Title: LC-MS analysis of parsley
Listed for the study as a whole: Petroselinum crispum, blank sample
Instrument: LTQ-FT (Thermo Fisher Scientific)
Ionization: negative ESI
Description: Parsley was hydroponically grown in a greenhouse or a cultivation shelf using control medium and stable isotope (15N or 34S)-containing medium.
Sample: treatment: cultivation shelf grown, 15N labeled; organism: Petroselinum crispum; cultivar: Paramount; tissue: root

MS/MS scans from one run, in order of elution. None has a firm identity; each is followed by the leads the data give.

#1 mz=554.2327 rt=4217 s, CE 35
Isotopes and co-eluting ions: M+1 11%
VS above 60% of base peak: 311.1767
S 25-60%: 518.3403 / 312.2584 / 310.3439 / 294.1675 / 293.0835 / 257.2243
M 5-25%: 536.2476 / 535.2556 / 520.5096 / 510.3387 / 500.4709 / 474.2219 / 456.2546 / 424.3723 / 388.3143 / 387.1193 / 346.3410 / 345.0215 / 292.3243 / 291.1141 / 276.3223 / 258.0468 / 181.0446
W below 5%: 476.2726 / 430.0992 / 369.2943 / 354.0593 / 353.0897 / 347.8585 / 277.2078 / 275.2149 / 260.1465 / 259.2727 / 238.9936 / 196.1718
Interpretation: Formula candidates: C29H36N3O6S- 0.11. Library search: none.

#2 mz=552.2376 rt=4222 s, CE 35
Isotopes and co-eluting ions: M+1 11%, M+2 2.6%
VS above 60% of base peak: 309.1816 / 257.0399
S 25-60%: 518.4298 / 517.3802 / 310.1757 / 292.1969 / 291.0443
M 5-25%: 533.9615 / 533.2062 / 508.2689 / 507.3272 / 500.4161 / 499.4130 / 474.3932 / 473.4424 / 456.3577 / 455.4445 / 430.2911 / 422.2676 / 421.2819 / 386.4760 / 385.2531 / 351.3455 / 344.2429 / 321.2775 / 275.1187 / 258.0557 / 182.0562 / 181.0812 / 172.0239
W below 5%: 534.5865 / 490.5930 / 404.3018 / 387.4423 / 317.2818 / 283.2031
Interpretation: Formula candidates: C26H38N3O8S- 0.25. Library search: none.

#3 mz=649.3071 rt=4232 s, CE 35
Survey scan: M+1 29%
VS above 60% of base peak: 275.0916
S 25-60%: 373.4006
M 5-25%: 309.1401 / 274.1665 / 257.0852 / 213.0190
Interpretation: Formula candidates: C24H50N4O14P- 0.31. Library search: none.

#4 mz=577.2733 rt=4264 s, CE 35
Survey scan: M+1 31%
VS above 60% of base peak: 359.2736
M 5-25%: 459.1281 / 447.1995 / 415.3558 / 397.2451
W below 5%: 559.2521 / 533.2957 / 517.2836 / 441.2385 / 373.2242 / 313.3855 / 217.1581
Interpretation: Formula candidates: C25H47N4O5P2S- 0.40. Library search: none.

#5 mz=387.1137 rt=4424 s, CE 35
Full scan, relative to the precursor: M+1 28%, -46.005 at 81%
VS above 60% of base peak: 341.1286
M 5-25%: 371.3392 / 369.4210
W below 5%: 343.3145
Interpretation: Formula candidates: C21H18F3N2S- 0.81. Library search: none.

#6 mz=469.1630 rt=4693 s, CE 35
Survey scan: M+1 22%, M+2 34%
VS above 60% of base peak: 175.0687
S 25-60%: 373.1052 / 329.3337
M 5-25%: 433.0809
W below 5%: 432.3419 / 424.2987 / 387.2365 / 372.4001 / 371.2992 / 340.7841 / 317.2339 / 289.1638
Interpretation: Ion formula probably C23H30ClO8-. This ion alone may not settle the call. Much of the strong signal is not assigned to this ion.

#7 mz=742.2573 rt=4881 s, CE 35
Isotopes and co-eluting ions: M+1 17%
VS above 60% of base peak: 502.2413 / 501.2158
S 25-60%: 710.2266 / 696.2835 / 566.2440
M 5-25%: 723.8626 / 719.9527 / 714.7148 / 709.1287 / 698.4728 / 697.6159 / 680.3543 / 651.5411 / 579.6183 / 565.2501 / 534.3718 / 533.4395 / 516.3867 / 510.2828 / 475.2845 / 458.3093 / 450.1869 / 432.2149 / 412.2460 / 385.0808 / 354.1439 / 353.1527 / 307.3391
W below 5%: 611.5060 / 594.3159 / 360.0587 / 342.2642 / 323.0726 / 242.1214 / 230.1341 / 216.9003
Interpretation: Formula candidates: C44H38F2N3O4S- 0.12. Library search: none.

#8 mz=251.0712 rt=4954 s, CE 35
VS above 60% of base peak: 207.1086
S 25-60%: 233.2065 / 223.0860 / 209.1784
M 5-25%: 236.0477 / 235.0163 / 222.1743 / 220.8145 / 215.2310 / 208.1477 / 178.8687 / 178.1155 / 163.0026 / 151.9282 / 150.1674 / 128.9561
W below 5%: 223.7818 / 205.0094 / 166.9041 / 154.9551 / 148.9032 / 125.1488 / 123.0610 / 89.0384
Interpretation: Ion formula probably C16H11O3-. The spectrum may be mixed.

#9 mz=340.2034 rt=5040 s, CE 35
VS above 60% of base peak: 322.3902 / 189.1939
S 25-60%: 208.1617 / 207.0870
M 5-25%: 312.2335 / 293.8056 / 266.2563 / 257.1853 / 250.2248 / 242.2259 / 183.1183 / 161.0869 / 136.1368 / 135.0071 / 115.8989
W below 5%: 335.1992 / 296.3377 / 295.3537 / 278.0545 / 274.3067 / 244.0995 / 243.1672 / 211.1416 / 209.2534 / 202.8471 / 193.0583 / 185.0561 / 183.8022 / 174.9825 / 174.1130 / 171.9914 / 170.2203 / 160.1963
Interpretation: Neutral losses: H3PO4 to 242.2259, C5H8O4 to 208.1617. No formula scored well. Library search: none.

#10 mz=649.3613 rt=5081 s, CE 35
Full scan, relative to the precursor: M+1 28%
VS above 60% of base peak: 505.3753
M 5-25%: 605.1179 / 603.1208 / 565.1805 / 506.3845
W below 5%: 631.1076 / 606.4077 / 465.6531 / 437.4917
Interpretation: Formula candidates: C32H59O9P2- 0.08. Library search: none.

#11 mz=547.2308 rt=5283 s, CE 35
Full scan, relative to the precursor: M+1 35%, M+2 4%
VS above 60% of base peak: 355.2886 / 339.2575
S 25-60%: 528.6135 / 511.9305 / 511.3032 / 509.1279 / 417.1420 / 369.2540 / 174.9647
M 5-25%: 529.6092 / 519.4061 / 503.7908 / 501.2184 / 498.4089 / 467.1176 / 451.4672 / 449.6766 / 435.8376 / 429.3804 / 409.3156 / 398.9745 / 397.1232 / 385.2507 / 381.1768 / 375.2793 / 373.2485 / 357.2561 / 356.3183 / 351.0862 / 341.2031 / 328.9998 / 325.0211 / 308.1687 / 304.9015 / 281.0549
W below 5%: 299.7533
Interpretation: Formula candidates: C28H39N2O5S2- 0.10. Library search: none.

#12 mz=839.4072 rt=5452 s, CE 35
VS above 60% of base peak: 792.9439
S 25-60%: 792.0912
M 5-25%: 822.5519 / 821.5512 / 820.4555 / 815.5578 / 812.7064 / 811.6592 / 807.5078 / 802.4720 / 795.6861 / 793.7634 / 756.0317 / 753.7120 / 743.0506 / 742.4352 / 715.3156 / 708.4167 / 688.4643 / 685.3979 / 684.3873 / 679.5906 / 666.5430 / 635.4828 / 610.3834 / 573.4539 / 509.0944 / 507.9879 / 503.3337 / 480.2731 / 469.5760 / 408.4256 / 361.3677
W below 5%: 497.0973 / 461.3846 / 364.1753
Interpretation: Ion formula probably C42H63O17-. Much of the strong signal is not assigned to this ion. The spectrum may be mixed.

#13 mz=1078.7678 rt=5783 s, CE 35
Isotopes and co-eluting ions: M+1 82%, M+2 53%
VS above 60% of base peak: 750.6140 / 749.6172
M 5-25%: 748.5416 [C44H77O7P-•]
W below 5%: 1024.1400 / 583.1466
Interpretation: Tentatively the lipid PS 53:5 (C59H106NO10P, [M+CH3COO]-). Confidence 0.55.

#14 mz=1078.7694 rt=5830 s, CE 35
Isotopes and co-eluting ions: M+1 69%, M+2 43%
VS above 60% of base peak: 750.5820 [C44H81NO6P-] / 749.6448
S 25-60%: 748.7393
M 5-25%: 1062.4253
W below 5%: 793.3438 / 751.2421 / 734.7603 / 471.4859
Interpretation: Ion formula probably C61H109NO12P-. Confidence 0.55.

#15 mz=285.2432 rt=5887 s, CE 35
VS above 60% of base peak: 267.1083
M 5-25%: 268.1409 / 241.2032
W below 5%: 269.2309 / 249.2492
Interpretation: Ion formula probably C17H33O3-. Much of the strong signal is not assigned to this ion.

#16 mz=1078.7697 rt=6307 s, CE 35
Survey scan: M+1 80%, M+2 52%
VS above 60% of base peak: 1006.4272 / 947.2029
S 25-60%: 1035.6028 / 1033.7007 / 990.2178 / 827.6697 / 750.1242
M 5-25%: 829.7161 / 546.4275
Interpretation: Ion formula probably C61H109NO12P-. Much of the strong signal is not assigned to this ion.
